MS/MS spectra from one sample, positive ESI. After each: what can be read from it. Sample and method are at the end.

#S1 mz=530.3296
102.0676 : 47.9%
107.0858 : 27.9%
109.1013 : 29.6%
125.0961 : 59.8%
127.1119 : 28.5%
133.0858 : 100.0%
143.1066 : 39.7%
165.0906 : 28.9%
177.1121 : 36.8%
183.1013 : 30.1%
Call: Low-mass fragments fit 127.1119 C8H15O+, 109.1013 C8H13+, 107.0858 C8H11+. It comes off at 4.0 min.

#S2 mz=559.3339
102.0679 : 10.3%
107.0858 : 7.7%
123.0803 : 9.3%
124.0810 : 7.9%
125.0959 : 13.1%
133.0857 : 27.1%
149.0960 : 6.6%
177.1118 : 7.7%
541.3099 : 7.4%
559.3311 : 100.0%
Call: Low-mass fragments fit 107.0858 C8H11+. It comes off at 4.0 min.

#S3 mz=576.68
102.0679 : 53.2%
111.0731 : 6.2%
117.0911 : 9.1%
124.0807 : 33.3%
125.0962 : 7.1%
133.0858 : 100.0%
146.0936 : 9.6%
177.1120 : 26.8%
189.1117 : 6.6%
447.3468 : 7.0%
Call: Low-mass fragments fit 125.0962 C8H13O+, 117.0911 C6H13O2+. It comes off at 4.1 min.

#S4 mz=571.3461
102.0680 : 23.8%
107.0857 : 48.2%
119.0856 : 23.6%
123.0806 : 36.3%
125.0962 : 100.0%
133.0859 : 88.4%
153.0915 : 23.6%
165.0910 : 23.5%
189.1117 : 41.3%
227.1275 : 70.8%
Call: Low-mass fragments fit 125.0962 C8H13O+, 123.0806 C8H11O+, 119.0856 C9H11+, 107.0857 C8H11+. It comes off at 4.2 min.

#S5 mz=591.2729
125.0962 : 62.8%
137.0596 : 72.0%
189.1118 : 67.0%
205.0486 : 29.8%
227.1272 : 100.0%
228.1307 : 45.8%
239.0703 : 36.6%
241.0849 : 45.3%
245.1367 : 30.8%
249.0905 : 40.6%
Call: Low-mass fragments fit 125.0962 C8H13O+. It comes off at 4.6 min.

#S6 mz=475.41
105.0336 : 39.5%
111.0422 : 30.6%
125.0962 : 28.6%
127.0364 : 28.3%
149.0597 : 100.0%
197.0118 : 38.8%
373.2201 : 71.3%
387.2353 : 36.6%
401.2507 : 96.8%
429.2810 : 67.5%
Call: Low-mass fragments fit 125.0962 C8H13O+. It comes off at 4.9 min.

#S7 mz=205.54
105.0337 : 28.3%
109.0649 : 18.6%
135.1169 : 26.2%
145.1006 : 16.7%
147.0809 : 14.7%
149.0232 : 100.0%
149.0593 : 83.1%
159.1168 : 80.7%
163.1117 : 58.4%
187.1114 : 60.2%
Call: No confident match or formula. It comes off at 4.9 min.

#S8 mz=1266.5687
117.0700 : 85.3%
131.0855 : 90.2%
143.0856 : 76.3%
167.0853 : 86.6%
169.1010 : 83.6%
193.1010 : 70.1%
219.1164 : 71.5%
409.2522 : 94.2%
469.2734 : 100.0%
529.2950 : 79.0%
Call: Low-mass fragments fit 169.1010 C13H13+, 143.0856 C11H11+, 131.0855 C10H11+, 117.0700 C9H9+. It comes off at 5.3 min.

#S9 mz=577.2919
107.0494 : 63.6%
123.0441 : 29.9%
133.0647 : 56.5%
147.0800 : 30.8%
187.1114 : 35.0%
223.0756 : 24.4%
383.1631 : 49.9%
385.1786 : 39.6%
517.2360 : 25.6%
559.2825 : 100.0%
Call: Low-mass fragments fit 107.0494 C7H7O+. It comes off at 5.3 min.

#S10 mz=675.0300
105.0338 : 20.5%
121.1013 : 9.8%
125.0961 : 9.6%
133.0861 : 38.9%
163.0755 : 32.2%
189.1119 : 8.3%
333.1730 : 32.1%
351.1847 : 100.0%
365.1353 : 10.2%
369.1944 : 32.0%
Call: Low-mass fragments fit 133.0861 C6H13O3+. Commonly read as 133.0861 (polyethylene glycol unit), though other structures fit. It comes off at 5.5 min.

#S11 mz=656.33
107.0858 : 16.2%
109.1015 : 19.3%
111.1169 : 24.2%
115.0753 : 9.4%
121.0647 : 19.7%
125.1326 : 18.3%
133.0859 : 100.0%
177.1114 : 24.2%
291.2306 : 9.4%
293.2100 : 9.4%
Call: Low-mass fragments fit 125.1326 C9H17+, 111.1169 C8H15+, 109.1015 C8H13+, 107.0858 C8H11+. It comes off at 5.6 min.

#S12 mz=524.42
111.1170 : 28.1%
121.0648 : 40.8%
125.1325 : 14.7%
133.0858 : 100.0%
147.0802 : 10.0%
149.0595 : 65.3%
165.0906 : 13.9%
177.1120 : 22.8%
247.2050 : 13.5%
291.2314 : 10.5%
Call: Low-mass fragments fit 125.1325 C9H17+, 111.1170 C8H15+. It comes off at 5.8 min.

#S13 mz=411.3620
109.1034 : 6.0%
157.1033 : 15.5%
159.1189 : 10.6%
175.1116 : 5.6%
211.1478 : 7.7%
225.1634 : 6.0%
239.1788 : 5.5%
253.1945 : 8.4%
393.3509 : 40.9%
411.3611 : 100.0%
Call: No annotation. It comes off at 6.5 min.

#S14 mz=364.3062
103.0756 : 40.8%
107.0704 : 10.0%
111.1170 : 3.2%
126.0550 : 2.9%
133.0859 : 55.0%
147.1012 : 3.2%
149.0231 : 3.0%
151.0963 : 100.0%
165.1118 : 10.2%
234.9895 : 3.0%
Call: Low-mass fragments fit 107.0704 C4H11O3+, 103.0756 C5H11O2+. It comes off at 6.6 min.

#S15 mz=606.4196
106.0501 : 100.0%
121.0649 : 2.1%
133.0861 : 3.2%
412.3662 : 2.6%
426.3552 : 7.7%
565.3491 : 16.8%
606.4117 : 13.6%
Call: Low-mass fragments fit 106.0501 C3H8NO3+. It comes off at 6.7 min.

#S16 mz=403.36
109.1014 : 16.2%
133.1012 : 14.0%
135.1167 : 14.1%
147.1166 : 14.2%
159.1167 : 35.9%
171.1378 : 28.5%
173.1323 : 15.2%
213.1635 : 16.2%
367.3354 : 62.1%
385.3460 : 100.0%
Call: Low-mass fragments fit 173.1323 C13H17+, 159.1167 C12H15+, 147.1166 C11H15+, 135.1167 C10H15+, 133.1012 C10H13+, 109.1014 C8H13+. It comes off at 6.7 min.

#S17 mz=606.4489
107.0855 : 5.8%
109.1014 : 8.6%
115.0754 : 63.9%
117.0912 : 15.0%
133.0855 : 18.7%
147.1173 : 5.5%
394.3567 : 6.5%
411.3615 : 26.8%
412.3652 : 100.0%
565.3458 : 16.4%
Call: Low-mass fragments fit 147.1173 C11H15+, 117.0912 C6H13O2+, 115.0754 C6H11O2+, 109.1014 C8H13+, 107.0855 C8H11+. It comes off at 6.9 min.

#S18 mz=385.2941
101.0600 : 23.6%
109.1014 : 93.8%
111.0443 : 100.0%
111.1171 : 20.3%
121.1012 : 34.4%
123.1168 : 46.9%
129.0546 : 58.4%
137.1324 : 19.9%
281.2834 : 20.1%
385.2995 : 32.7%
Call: Low-mass fragments fit 137.1324 C10H17+, 123.1168 C9H15+, 111.1171 C8H15+, 111.0443 C6H7O2+, 109.1014 C8H13+, 101.0600 C5H9O2+. It comes off at 7.0 min.

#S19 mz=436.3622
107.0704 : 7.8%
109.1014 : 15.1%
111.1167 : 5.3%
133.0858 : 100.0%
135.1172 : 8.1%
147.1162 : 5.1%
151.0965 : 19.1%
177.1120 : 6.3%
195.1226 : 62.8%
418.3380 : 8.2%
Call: Low-mass fragments fit 147.1162 C11H15+, 135.1172 C10H15+, 111.1167 C8H15+, 109.1014 C8H13+, 107.0704 C4H11O3+. It comes off at 7.1 min.

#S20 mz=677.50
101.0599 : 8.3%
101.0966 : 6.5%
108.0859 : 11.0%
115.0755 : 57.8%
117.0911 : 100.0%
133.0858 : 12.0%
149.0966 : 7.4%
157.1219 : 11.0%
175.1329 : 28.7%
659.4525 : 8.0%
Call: Low-mass fragments fit 149.0966 C10H13O+, 117.0911 C6H13O2+, 115.0755 C6H11O2+, 101.0966 C6H13O+, 101.0599 C5H9O2+. It comes off at 7.3 min.

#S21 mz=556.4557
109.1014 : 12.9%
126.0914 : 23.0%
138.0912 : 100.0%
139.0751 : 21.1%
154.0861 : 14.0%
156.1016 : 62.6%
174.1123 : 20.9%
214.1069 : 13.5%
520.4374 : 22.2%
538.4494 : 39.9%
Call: Low-mass fragments fit 109.1014 C8H13+. It comes off at 7.4 min.

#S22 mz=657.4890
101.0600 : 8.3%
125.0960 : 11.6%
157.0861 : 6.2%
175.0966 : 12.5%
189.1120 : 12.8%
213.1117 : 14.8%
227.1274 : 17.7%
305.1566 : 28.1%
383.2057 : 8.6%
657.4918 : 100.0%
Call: Low-mass fragments fit 157.0861 C8H13O3+, 101.0600 C5H9O2+. It comes off at 7.4 min.

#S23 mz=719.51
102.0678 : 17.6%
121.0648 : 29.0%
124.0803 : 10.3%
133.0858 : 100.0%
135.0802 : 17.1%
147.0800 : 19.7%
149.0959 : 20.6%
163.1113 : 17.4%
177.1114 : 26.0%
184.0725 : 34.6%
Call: Unknown. It comes off at 7.5 min.

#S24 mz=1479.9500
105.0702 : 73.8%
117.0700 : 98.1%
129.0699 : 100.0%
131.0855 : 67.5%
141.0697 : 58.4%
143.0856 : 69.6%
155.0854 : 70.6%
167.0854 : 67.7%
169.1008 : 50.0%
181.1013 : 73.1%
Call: Low-mass fragments fit 169.1008 C13H13+, 155.0854 C12H11+, 143.0856 C11H11+, 141.0697 C11H9+, 131.0855 C10H11+, 129.0699 C10H9+, 117.0700 C9H9+, 105.0702 C8H9+. It comes off at 7.6 min.

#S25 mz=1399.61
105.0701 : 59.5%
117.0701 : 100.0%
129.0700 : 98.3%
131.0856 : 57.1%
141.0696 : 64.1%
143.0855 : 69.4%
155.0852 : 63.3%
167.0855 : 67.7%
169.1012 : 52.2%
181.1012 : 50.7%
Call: Low-mass fragments fit 169.1012 C13H13+, 155.0852 C12H11+, 143.0855 C11H11+, 141.0696 C11H9+, 131.0856 C10H11+, 129.0700 C10H9+, 117.0701 C9H9+, 105.0701 C8H9+. It comes off at 7.6 min.

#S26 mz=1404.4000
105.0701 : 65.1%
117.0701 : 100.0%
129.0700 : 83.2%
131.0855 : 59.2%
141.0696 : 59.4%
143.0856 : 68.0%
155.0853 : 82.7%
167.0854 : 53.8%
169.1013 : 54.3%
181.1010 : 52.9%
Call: Low-mass fragments fit 169.1013 C13H13+, 155.0853 C12H11+, 143.0856 C11H11+, 141.0696 C11H9+, 131.0855 C10H11+, 129.0700 C10H9+, 117.0701 C9H9+, 105.0701 C8H9+. It comes off at 7.6 min.

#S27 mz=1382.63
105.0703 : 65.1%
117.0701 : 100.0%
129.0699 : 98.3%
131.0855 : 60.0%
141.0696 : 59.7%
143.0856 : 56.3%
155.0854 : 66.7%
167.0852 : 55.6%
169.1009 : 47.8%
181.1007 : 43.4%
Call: Low-mass fragments fit 169.1009 C13H13+, 155.0854 C12H11+, 143.0856 C11H11+, 141.0696 C11H9+, 131.0855 C10H11+, 129.0699 C10H9+, 117.0701 C9H9+, 105.0703 C8H9+. It comes off at 7.6 min.

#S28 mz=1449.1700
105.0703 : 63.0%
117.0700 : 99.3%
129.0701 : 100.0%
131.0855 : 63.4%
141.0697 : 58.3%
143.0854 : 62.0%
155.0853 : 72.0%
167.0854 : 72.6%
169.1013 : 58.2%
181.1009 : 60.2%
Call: Low-mass fragments fit 169.1013 C13H13+, 155.0853 C12H11+, 143.0854 C11H11+, 141.0697 C11H9+, 131.0855 C10H11+, 129.0701 C10H9+, 117.0700 C9H9+, 105.0703 C8H9+. It comes off at 7.6 min.

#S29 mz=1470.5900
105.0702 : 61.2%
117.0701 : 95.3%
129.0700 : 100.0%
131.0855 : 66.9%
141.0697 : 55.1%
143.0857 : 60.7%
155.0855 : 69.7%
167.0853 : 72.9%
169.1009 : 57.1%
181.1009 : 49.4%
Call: Low-mass fragments fit 169.1009 C13H13+, 155.0855 C12H11+, 143.0857 C11H11+, 141.0697 C11H9+, 131.0855 C10H11+, 129.0700 C10H9+, 117.0701 C9H9+, 105.0702 C8H9+. It comes off at 7.7 min.

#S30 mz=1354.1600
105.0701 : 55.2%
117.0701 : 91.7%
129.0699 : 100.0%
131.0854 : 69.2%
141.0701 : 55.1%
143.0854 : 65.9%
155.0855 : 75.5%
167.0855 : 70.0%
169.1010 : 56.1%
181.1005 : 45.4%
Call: Low-mass fragments fit 169.1010 C13H13+, 155.0855 C12H11+, 143.0854 C11H11+, 141.0701 C11H9+, 131.0854 C10H11+, 129.0699 C10H9+, 117.0701 C9H9+, 105.0701 C8H9+. It comes off at 7.7 min.

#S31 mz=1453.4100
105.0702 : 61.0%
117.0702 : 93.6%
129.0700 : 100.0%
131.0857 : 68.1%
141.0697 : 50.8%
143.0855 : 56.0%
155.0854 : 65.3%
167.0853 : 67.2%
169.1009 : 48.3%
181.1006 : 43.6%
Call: Low-mass fragments fit 169.1009 C13H13+, 155.0854 C12H11+, 143.0855 C11H11+, 141.0697 C11H9+, 131.0857 C10H11+, 129.0700 C10H9+, 117.0702 C9H9+, 105.0702 C8H9+. It comes off at 7.7 min.

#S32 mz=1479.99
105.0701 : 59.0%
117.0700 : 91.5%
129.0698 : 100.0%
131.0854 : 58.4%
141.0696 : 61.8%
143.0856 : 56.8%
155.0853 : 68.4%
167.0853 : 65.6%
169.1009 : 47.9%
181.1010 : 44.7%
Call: Low-mass fragments fit 169.1009 C13H13+, 155.0853 C12H11+, 143.0856 C11H11+, 141.0696 C11H9+, 131.0854 C10H11+, 129.0698 C10H9+, 117.0700 C9H9+, 105.0701 C8H9+. It comes off at 7.7 min.

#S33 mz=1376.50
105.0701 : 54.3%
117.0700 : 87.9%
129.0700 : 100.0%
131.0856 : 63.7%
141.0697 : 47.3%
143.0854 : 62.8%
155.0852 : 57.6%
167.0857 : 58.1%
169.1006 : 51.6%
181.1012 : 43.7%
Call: Low-mass fragments fit 169.1006 C13H13+, 155.0852 C12H11+, 143.0854 C11H11+, 141.0697 C11H9+, 131.0856 C10H11+, 129.0700 C10H9+, 117.0700 C9H9+, 105.0701 C8H9+. It comes off at 7.8 min.

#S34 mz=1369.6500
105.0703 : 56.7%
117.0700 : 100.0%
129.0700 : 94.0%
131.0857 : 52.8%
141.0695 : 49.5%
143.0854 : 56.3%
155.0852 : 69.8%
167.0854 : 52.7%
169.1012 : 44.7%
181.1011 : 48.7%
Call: Low-mass fragments fit 169.1012 C13H13+, 155.0852 C12H11+, 143.0854 C11H11+, 141.0695 C11H9+, 131.0857 C10H11+, 129.0700 C10H9+, 117.0700 C9H9+, 105.0703 C8H9+. It comes off at 7.8 min.

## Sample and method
The study covers: Homo sapiens, Felis catus
MS platform: qExactive
Study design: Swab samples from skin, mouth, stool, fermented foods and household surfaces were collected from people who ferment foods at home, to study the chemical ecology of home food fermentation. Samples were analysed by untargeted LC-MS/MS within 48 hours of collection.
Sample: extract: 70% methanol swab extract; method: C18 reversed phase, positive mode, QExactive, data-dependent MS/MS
Dataset: Fermentation Festival Samples GNPS
